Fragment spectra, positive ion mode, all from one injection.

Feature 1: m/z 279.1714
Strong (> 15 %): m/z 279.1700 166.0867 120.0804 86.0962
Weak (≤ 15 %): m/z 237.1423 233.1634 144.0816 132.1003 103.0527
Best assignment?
Tentatively H-Phe-Leu-OH, CC(C)CC(NC(=O)C(N)Cc1ccccc1)C(=O)O or a related isomer (C15H22N2O3, [M+H]+). Likely class: Carboxylic acids and derivatives. (p = 0.54). RT = 2.9 min.
Peaks:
- 86.0962 = C5H12N+ (loss of C10H11NO3)
- 120.0804 = C8H10N+ (loss of C7H13NO3)
- 166.0867 = C9H12NO2+ (loss of C6H11NO)
- 233.1634 = C14H21N2O+ (loss of CH2O2)
- 279.1700 = C15H23N2O3+ (precursor)

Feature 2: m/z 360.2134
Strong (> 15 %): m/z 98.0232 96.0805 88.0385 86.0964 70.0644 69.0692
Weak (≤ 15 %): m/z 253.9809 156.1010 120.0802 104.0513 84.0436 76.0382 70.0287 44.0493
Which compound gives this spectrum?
Likely formula C16H29N3O6 ([M+H]+, ion C16H30N3O6+). This scan alone may not settle the call. (p = 0.92). RT = 2.7 min.
Peaks:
- 44.0493 = C2H6N+
- 69.0692 = C5H9+
- 70.0287 = C3H4NO+
- 70.0644 = C4H8N+
- 76.0382 = C2H6NO2+
- 84.0436 = C4H6NO+
- 86.0964 = C5H12N+
- 88.0385 = C3H6NO2+
- 96.0805 = C6H10N+
- 98.0232 = C4H4NO2+
- 120.0802 = C8H10N+
- 156.1010 = C8H14NO2+
Chance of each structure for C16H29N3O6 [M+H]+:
- Ile-Asp-Ile, CCC(C)C(N)C(=O)NC(CC(=O)O)C(=O)NC(C(=O)O)C(C)CC 0.11
- Leu-Asp-Ile, CCC(C)C(NC(=O)C(CC(=O)O)NC(=O)C(N)CC(C)C)C(=O)O 0.07
- Ile-Asp-Leu, CCC(C)C(N)C(=O)NC(CC(=O)O)C(=O)NC(CC(C)C)C(=O)O 0.06
- Leu-Asp-Leu, CC(C)CC(N)C(=O)NC(CC(=O)O)C(=O)NC(CC(C)C)C(=O)O 0.05
- not listed 0.71

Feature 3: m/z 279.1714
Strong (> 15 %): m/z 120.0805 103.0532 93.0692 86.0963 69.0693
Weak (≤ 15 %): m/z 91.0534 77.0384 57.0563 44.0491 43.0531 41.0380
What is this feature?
Tentatively 2-[[(2S)-2-amino-3-phenylpropanoyl]amino]hexanoic acid, CCCCC(NC(=O)C(N)Cc1ccccc1)C(=O)O or a related isomer (C15H22N2O3, [M+H]+). Likely class: Carboxylic acids and derivatives. (p = 0.52). RT = 2.9 min.
Peaks:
- 41.0380 = C3H5+
- 44.0491 = C2H6N+
- 69.0693 = C5H9+
- 86.0963 = C5H12N+ (loss of C10H11NO3)
- 91.0534 = C7H7+ (loss of C8H16N2O3)
- 93.0692 = C7H9+ (loss of C8H14N2O3)
- 103.0532 = C8H7+ (loss of C7H16N2O3)
- 120.0805 = C8H10N+ (loss of C7H13NO3)

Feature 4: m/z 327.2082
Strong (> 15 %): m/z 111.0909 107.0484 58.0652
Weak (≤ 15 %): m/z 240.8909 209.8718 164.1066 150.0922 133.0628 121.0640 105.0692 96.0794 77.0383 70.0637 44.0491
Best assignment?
[M+H]+ of C20H26N2O2; best candidate, uncertain: CN1CC(Cc2ccc(O)cc2)N(C)CC1Cc1ccc(O)cc1. (p = 0.63). RT = 3.0 min.
Peaks:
- 44.0491 = C2H6N+
- 58.0652 = C3H8N+
- 77.0383 = C6H5+
- 105.0692 = C8H9+
- 107.0484 = C7H7O+
- 111.0909 = C6H11N2+
- 121.0640 = C8H9O+
- 164.1066 = C10H14NO+ (loss of C10H13NO)
Chance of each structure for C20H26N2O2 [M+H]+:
- CN1CC(Cc2ccc(O)cc2)N(C)CC1Cc1ccc(O)cc1 0.63
- not listed 0.37

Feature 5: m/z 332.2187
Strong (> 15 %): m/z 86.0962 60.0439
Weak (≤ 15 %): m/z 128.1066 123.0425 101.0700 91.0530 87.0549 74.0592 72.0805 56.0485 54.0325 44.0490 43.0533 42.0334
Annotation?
Ion formula probably C15H30N3O5+. This scan alone may not settle the call. (p = 0.78). RT = 2.8 min.
Peaks:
- 44.0490 = C2H6N+
- 60.0439 = C2H6NO+
- 72.0805 = C4H10N+
- 86.0962 = C5H12N+
- 87.0549 = C3H7N2O+
- 101.0700 = C4H9N2O+
- 128.1066 = C7H14NO+
Chance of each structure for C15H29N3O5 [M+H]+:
- Ser-Leu-Leu, CC(C)CC(NC(=O)C(CC(C)C)NC(=O)C(N)CO)C(=O)O 0.10
- Ser-Ile-Leu, CCC(C)C(NC(=O)C(N)CO)C(=O)NC(CC(C)C)C(=O)O 0.04
- Ser-Leu-Ile, CCC(C)C(NC(=O)C(CC(C)C)NC(=O)C(N)CO)C(=O)O 0.04
- Ser-Ile-Ile, CCC(C)C(NC(=O)C(NC(=O)C(N)CO)C(C)CC)C(=O)O 0.03
- not listed 0.79

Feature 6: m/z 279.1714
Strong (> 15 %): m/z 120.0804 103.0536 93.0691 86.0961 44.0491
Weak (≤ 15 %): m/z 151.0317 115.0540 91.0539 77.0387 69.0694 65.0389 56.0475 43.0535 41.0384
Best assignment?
Tentatively H-Leu-Phe-OH, CC(C)CC(N)C(=O)NC(Cc1ccccc1)C(=O)O or a related isomer (C15H22N2O3, [M+H]+). Likely class: Carboxylic acids and derivatives. (p = 0.60). RT = 2.9 min.
Peaks:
- 41.0384 = C3H5+
- 43.0535 = C3H7+
- 44.0491 = C2H6N+
- 69.0694 = C5H9+
- 77.0387 = C6H5+
- 86.0961 = C5H12N+ (loss of C10H11NO3)
- 91.0539 = C7H7+ (loss of C8H16N2O3)
- 93.0691 = C7H9+ (loss of C8H14N2O3)
- 103.0536 = C8H7+ (loss of C7H16N2O3)
- 115.0540 = C9H7+ (loss of C6H16N2O3)
- 120.0804 = C8H10N+ (loss of C7H13NO3)
Chance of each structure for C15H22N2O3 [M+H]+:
- H-Leu-Phe-OH, CC(C)CC(N)C(=O)NC(Cc1ccccc1)C(=O)O 0.60
- not listed 0.40

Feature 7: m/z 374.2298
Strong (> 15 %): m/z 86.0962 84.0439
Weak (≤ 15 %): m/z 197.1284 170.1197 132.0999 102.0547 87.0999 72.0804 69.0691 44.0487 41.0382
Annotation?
Tentatively Leu-Glu-Ile, CCC(C)C(NC(=O)C(CCC(=O)O)NC(=O)C(N)CC(C)C)C(=O)O or a related isomer (C17H31N3O6, [M+H]+). (p = 0.50). RT = 2.8 min.
Peaks:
- 44.0487 = C2H6N+
- 69.0691 = C5H9+
- 72.0804 = C4H10N+
- 84.0439 = C4H6NO+
- 86.0962 = C5H12N+
- 102.0547 = C4H8NO2+

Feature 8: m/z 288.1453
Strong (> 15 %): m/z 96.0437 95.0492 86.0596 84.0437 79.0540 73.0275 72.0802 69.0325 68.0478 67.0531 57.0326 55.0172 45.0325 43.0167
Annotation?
Likely formula C13H21NO6 ([M+H]+, ion C13H22NO6+). Likely class: Carboxylic acids and derivatives. (p = 0.88). RT = 3.0 min.
Peaks:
- 43.0167 = C2H3O+
- 45.0325 = C2H5O+
- 55.0172 = C3H3O+
- 57.0326 = C3H5O+
- 67.0531 = C5H7+
- 69.0325 = C4H5O+
- 72.0802 = C4H10N+
- 73.0275 = C3H5O2+
- 79.0540 = C6H7+
- 84.0437 = C4H6NO+
- 86.0596 = C4H8NO+
- 95.0492 = C6H7O+ (loss of C7H15NO5)
- 96.0437 = C5H6NO+ (loss of C8H16O5)

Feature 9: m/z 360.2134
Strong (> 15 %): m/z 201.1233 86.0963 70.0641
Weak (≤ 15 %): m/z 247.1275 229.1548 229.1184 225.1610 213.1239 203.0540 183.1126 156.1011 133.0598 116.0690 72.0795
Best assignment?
Tentatively Leu-Asp-Ile, CCC(C)C(NC(=O)C(CC(=O)O)NC(=O)C(N)CC(C)C)C(=O)O or a related isomer (C16H29N3O6, [M+H]+). (p = 0.51). RT = 2.7 min.
Peaks:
- 70.0641 = C4H8N+
- 72.0795 = C4H10N+
- 86.0963 = C5H12N+
- 133.0598 = C4H9N2O3+
- 156.1011 = C8H14NO2+
- 201.1233 = C9H17N2O3+ (loss of C7H13NO3)
- 213.1239 = C10H17N2O3+ (loss of C6H13NO3)
- 229.1184 = C10H17N2O4+ (loss of C6H13NO2)
- 229.1548 = C11H21N2O3+ (loss of C5H9NO3)
- 247.1275 = C10H19N2O5+ (loss of C6H11NO)
Chance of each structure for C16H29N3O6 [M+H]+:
- Ile-Asp-Ile, CCC(C)C(N)C(=O)NC(CC(=O)O)C(=O)NC(C(=O)O)C(C)CC 0.13
- Leu-Asp-Ile, CCC(C)C(NC(=O)C(CC(=O)O)NC(=O)C(N)CC(C)C)C(=O)O 0.08
- Ile-Asp-Leu, CCC(C)C(N)C(=O)NC(CC(=O)O)C(=O)NC(CC(C)C)C(=O)O 0.06
- Leu-Asp-Leu, CC(C)CC(N)C(=O)NC(CC(=O)O)C(=O)NC(CC(C)C)C(=O)O 0.06
- not listed 0.67

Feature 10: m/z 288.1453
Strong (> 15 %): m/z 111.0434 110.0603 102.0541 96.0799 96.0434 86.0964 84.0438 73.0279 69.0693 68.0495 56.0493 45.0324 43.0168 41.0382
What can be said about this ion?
Likely formula C13H21NO6 ([M+H]+, ion C13H22NO6+). Likely class: Carboxylic acids and derivatives. (p = 0.89). RT = 2.9 min.
Peaks:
- 41.0382 = C3H5+
- 43.0168 = C2H3O+
- 45.0324 = C2H5O+
- 56.0493 = C3H6N+
- 68.0495 = C4H6N+
- 69.0693 = C5H9+
- 73.0279 = C3H5O2+
- 84.0438 = C4H6NO+
- 86.0964 = C5H12N+
- 96.0434 = C5H6NO+ (loss of C8H16O5)
- 96.0799 = C6H10N+ (loss of C7H12O6)
- 102.0541 = C4H8NO2+ (loss of C9H14O4)
- 110.0603 = C6H8NO+ (loss of C7H14O5)
- 111.0434 = C6H7O2+ (loss of C7H15NO4)

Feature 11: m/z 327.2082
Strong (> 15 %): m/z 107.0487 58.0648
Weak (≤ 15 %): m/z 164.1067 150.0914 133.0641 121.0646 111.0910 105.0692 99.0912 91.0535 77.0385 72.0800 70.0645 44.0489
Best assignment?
[M+H]+ of C20H26N2O2; best candidate, uncertain: CN1CC(Cc2ccc(O)cc2)N(C)CC1Cc1ccc(O)cc1. (p = 0.64). RT = 2.9 min.
Peaks:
- 44.0489 = C2H6N+
- 58.0648 = C3H8N+
- 70.0645 = C4H8N+
- 105.0692 = C8H9+
- 107.0487 = C7H7O+
- 111.0910 = C6H11N2+
- 133.0641 = C9H9O+ (loss of C11H18N2O)
- 150.0914 = C9H12NO+ (loss of C11H15NO)
Chance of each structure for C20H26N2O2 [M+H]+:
- CN1CC(Cc2ccc(O)cc2)N(C)CC1Cc1ccc(O)cc1 0.64
- not listed 0.36

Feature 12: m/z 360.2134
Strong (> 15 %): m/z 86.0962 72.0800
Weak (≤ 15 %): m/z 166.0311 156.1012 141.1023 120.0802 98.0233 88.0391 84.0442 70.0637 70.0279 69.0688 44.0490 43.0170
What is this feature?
Likely formula C16H29N3O6 ([M+H]+, ion C16H30N3O6+). This scan alone may not settle the call. (p = 0.92). RT = 2.9 min.
Peaks:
- 43.0170 = C2H3O+
- 44.0490 = C2H6N+
- 69.0688 = C5H9+
- 70.0279 = C3H4NO+
- 72.0800 = C4H10N+
- 84.0442 = C4H6NO+
- 86.0962 = C5H12N+
- 88.0391 = C3H6NO2+
- 98.0233 = C4H4NO2+
- 120.0802 = C8H10N+
- 141.1023 = C7H13N2O+
- 156.1012 = C8H14NO2+

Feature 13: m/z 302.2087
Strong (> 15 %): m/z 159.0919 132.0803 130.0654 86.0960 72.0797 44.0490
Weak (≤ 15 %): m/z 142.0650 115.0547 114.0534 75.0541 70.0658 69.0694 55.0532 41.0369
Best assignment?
Likely formula C14H27N3O4 ([M+H]+, ion C14H28N3O4+). This scan alone may not settle the call. (p = 0.90). RT = 2.8 min.
Peaks:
- 44.0490 = C2H6N+
- 55.0532 = C4H7+
- 69.0694 = C5H9+
- 70.0658 = C4H8N+
- 72.0797 = C4H10N+
- 75.0541 = C2H7N2O+
- 86.0960 = C5H12N+
- 115.0547 = C9H7+ (loss of C5H21N3O4)
- 130.0654 = C9H8N+ (loss of C5H20N2O4)
- 132.0803 = C9H10N+ (loss of C5H18N2O4)
- 142.0650 = C10H8N+ (loss of C4H20N2O4)
- 159.0919 = C10H11N2+ (loss of C4H17NO4)
Chance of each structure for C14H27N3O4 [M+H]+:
- Gly-Ile-Ile, CCC(C)C(NC(=O)C(NC(=O)CN)C(C)CC)C(=O)O 0.13
- not listed 0.87

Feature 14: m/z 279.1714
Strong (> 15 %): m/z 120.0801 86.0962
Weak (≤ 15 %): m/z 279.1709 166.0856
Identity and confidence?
Tentatively H-Leu-Phe-OH, CC(C)CC(N)C(=O)NC(Cc1ccccc1)C(=O)O or a related isomer (C15H22N2O3, [M+H]+). Likely class: Carboxylic acids and derivatives. (p = 0.53). RT = 3.0 min.
Peaks:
- 86.0962 = C5H12N+ (loss of C10H11NO3)
- 120.0801 = C8H10N+ (loss of C7H13NO3)
- 166.0856 = C9H12NO2+ (loss of C6H11NO)
- 279.1709 = C15H23N2O3+ (precursor)
Chance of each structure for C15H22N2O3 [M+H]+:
- H-Leu-Phe-OH, CC(C)CC(N)C(=O)NC(Cc1ccccc1)C(=O)O 0.53
- H-Ile-Phe, CCC(C)C(N)C(=O)NC(Cc1ccccc1)C(=O)O 0.06
- not listed 0.41

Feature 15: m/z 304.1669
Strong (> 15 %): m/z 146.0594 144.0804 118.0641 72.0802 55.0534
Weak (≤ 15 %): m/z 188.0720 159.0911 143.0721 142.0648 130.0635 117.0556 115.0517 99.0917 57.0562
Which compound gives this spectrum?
Likely Val-trp, CC(C)C(N)C(=O)NC(Cc1c[nH]c2ccccc12)C(=O)O or a close isomer (C16H21N3O3, [M+H]+). Likely class: Carboxylic acids and derivatives. (p = 0.84). RT = 2.8 min.
Peaks:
- 55.0534 = C4H7+
- 72.0802 = C4H10N+
- 118.0641 = C8H8N+ (loss of C8H14N2O3)
- 142.0648 = C10H8N+ (loss of C6H14N2O3)
- 144.0804 = C10H10N+ (loss of C6H12N2O3)
- 146.0594 = C9H8NO+ (loss of C7H14N2O2)
- 159.0911 = C10H11N2+ (loss of C6H11NO3)
Chance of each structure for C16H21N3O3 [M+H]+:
- Val-trp, CC(C)C(N)C(=O)NC(Cc1c[nH]c2ccccc12)C(=O)O 0.84
- not listed 0.16

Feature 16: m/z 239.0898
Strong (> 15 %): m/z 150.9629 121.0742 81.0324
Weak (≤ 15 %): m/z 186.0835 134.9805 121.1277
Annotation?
Ion formula probably C10H16NaO5+. This scan alone may not settle the call. Some main peaks are unassigned, so the spectrum may be mixed. RT = 2.8 min

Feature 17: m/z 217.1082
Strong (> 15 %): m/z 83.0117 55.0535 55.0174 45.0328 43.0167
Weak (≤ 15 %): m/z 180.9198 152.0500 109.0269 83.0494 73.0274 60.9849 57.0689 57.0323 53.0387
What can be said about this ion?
Likely formula C10H16O5 ([M+H]+, ion C10H17O5+). This scan alone may not settle the call. (p = 0.89). RT = 2.8 min.
Peaks:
- 43.0167 = C2H3O+ (loss of C8H14O4)
- 45.0328 = C2H5O+ (loss of C8H12O4)
- 53.0387 = C4H5+ (loss of C6H12O5)
- 55.0174 = C3H3O+ (loss of C7H14O4)
- 55.0535 = C4H7+ (loss of C6H10O5)
- 57.0323 = C3H5O+ (loss of C7H12O4)
- 57.0689 = C4H9+ (loss of C6H8O5)
- 73.0274 = C3H5O2+ (loss of C7H12O3)
- 83.0117 = C4H3O2+ (loss of C6H14O3)
- 83.0494 = C5H7O+ (loss of C5H10O4)
Chance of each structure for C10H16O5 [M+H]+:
- CC(C)C(=O)OC1COC2C(O)COC12 0.14
- not listed 0.86

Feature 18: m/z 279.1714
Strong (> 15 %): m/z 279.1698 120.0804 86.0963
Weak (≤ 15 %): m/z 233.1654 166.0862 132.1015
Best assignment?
Tentatively H-Phe-Leu-OH, CC(C)CC(NC(=O)C(N)Cc1ccccc1)C(=O)O or a related isomer (C15H22N2O3, [M+H]+). Likely class: Carboxylic acids and derivatives. (p = 0.55). RT = 2.9 min.
Peaks:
- 86.0963 = C5H12N+ (loss of C10H11NO3)
- 120.0804 = C8H10N+ (loss of C7H13NO3)
- 166.0862 = C9H12NO2+ (loss of C6H11NO)
- 233.1654 = C14H21N2O+ (loss of CH2O2)
- 279.1698 = C15H23N2O3+ (precursor)

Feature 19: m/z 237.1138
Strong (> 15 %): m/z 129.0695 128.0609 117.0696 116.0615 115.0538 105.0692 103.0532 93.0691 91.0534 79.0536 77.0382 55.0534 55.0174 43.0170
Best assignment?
Likely formula C13H16O4 ([M+H]+, ion C13H17O4+). (p = 0.89). RT = 3.1 min.
Peaks:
- 43.0170 = C2H3O+ (loss of C11H14O3)
- 55.0174 = C3H3O+ (loss of C10H14O3)
- 55.0534 = C4H7+ (loss of C9H10O4)
- 77.0382 = C6H5+ (loss of C7H12O4)
- 79.0536 = C6H7+ (loss of C7H10O4)
- 91.0534 = C7H7+ (loss of C6H10O4)
- 93.0691 = C7H9+ (loss of C6H8O4)
- 103.0532 = C8H7+ (loss of C5H10O4)
- 105.0692 = C8H9+ (loss of C5H8O4)
- 115.0538 = C9H7+ (loss of C4H10O4)
- 116.0615 = C9H8+•
- 117.0696 = C9H9+ (loss of C4H8O4)
- 128.0609 = C10H8+•
- 129.0695 = C10H9+ (loss of C3H8O4)

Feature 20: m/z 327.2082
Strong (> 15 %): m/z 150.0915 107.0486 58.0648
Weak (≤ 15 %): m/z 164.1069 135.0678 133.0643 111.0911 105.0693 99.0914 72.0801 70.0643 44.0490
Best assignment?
[M+H]+ of C20H26N2O2; best candidate, uncertain: CN1CC(Cc2ccc(O)cc2)N(C)CC1Cc1ccc(O)cc1. (p = 0.64). RT = 2.9 min.
Peaks:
- 44.0490 = C2H6N+
- 58.0648 = C3H8N+
- 70.0643 = C4H8N+
- 105.0693 = C8H9+
- 107.0486 = C7H7O+
- 111.0911 = C6H11N2+
- 133.0643 = C9H9O+ (loss of C11H18N2O)
- 150.0915 = C9H12NO+ (loss of C11H15NO)
Chance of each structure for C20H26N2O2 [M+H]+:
- CN1CC(Cc2ccc(O)cc2)N(C)CC1Cc1ccc(O)cc1 0.64
- not listed 0.36

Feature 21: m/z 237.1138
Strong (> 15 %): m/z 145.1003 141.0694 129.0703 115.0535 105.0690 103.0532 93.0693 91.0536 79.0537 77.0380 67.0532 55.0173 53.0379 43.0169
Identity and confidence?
Likely formula C13H16O4 ([M+H]+, ion C13H17O4+). (p = 0.86). RT = 3.2 min.
Peaks:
- 43.0169 = C2H3O+ (loss of C11H14O3)
- 53.0379 = C4H5+ (loss of C9H12O4)
- 55.0173 = C3H3O+ (loss of C10H14O3)
- 67.0532 = C5H7+ (loss of C8H10O4)
- 77.0380 = C6H5+ (loss of C7H12O4)
- 79.0537 = C6H7+ (loss of C7H10O4)
- 91.0536 = C7H7+ (loss of C6H10O4)
- 93.0693 = C7H9+ (loss of C6H8O4)
- 103.0532 = C8H7+ (loss of C5H10O4)
- 105.0690 = C8H9+ (loss of C5H8O4)
- 115.0535 = C9H7+ (loss of C4H10O4)
- 129.0703 = C10H9+ (loss of C3H8O4)
- 141.0694 = C11H9+ (loss of C2H8O4)
- 145.1003 = C11H13+ (loss of C2H4O4)

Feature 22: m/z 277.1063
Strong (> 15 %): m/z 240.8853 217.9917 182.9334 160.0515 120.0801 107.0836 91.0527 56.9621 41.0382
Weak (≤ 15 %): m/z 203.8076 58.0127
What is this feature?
Fragments with one fitting formula: 120.0801 C8H10N+, 41.0382 C3H5+. Often a marker: 120.0801 (phenylalanine immonium); isomers are possible. No formula scored well. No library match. RT = 3.1 min

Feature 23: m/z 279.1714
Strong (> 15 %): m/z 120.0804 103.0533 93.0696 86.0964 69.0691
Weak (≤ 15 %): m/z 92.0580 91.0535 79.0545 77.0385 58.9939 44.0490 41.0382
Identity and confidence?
Tentatively 2-[[(2S)-2-amino-3-phenylpropanoyl]amino]hexanoic acid, CCCCC(NC(=O)C(N)Cc1ccccc1)C(=O)O or a related isomer (C15H22N2O3, [M+H]+). Likely class: Carboxylic acids and derivatives. (p = 0.52). RT = 2.9 min.
Peaks:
- 41.0382 = C3H5+
- 44.0490 = C2H6N+
- 69.0691 = C5H9+
- 77.0385 = C6H5+
- 86.0964 = C5H12N+ (loss of C10H11NO3)
- 91.0535 = C7H7+ (loss of C8H16N2O3)
- 93.0696 = C7H9+ (loss of C8H14N2O3)
- 103.0533 = C8H7+ (loss of C7H16N2O3)
- 120.0804 = C8H10N+ (loss of C7H13NO3)

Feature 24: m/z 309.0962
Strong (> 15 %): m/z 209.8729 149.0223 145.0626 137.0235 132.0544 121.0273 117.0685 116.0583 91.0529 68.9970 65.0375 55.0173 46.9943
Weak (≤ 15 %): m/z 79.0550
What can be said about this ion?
Ion formula probably C13H18NaO7+. This scan alone may not settle the call. (p = 0.74). RT = 2.8 min.
Peaks:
- 55.0173 = C3H3O+
- 65.0375 = C5H5+
- 68.9970 = C3HO2+
- 79.0550 = C6H7+
- 91.0529 = C7H7+
- 117.0685 = C9H9+ (loss of C4H9NaO7)
- 121.0273 = C7H5O2+ (loss of C6H13NaO5)
- 137.0235 = C7H5O3+ (loss of C6H13NaO4)
- 145.0626 = C8H10NaO+ (loss of C5H8O6)
- 149.0223 = C8H5O3+ (loss of C5H13NaO4)

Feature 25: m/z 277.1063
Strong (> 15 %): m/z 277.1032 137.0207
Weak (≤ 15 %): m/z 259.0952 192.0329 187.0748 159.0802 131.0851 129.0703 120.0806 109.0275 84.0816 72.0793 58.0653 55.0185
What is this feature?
Fragments with one fitting formula: 131.0851 C10H11+, 129.0703 C10H9+, 120.0806 C8H10N+, 84.0816 C5H10N+, 58.0653 C3H8N+, 55.0185 C3H3O+. Often a marker: 120.0806 (phenylalanine immonium), 84.0816 (lysine or pipecolate immonium); isomers are possible. No formula scored well. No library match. RT = 3.1 min

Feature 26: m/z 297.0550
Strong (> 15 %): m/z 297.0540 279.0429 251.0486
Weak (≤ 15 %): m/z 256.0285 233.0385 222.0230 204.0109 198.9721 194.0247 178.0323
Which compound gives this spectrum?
Likely formula C12H12N2O5S ([M+H]+, ion C12H13N2O5S+). (p = 0.89). RT = 3.1 min.
Peaks:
- 251.0486 = C11H11N2O3S+ (loss of CH2O2)
- 279.0429 = C12H11N2O4S+ (loss of H2O)
- 297.0540 = C12H13N2O5S+ (precursor)
Chance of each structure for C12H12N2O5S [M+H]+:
- COc1cc2nc(SCC(=O)O)[nH]c(=O)c2cc1OC 0.12
- O=C(O)c1cccc(N=C2NC(=O)C(CO)(CO)S2)c1 0.11
- not listed 0.77

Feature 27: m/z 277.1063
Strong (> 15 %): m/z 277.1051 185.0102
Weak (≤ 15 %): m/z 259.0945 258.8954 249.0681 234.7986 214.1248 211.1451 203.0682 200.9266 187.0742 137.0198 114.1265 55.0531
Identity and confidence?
Ion formula probably C15H17O5+. This scan alone may not settle the call. RT = 3.2 min

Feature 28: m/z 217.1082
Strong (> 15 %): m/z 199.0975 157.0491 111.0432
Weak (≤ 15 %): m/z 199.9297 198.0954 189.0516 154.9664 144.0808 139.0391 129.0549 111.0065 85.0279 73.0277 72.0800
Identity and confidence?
Ion formula probably C10H17O5+. (p = 0.51). RT = 2.8 min.
Peaks:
- 73.0277 = C3H5O2+ (loss of C7H12O3)
- 111.0065 = C5H3O3+ (loss of C5H14O2)
- 111.0432 = C6H7O2+ (loss of C4H10O3)
- 139.0391 = C7H7O3+ (loss of C3H10O2)
- 157.0491 = C7H9O4+ (loss of C3H8O)
- 199.0975 = C10H15O4+ (loss of H2O)

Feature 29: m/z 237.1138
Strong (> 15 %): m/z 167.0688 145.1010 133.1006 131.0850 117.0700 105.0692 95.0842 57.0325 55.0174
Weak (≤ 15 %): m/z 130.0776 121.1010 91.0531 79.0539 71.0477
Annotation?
Likely formula C13H16O4 ([M+H]+, ion C13H17O4+). (p = 0.71). RT = 3.2 min.
Peaks:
- 55.0174 = C3H3O+ (loss of C10H14O3)
- 57.0325 = C3H5O+ (loss of C10H12O3)
- 79.0539 = C6H7+ (loss of C7H10O4)
- 91.0531 = C7H7+ (loss of C6H10O4)
- 95.0842 = C7H11+ (loss of C6H6O4)
- 105.0692 = C8H9+ (loss of C5H8O4)
- 117.0700 = C9H9+ (loss of C4H8O4)
- 121.1010 = C9H13+ (loss of C4H4O4)
- 130.0776 = C10H10+•
- 131.0850 = C10H11+ (loss of C3H6O4)
- 133.1006 = C10H13+ (loss of C3H4O4)
- 145.1010 = C11H13+ (loss of C2H4O4)
- 167.0688 = C9H11O3+ (loss of C4H6O)

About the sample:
Organisms in the study include: Aspergillus parvulus, Aspergillus christenseniae, Talaromyces islandicus, Penicillium cf. griseofulvum
MS platform: 6545 Q-TOF LC/MS
Dataset: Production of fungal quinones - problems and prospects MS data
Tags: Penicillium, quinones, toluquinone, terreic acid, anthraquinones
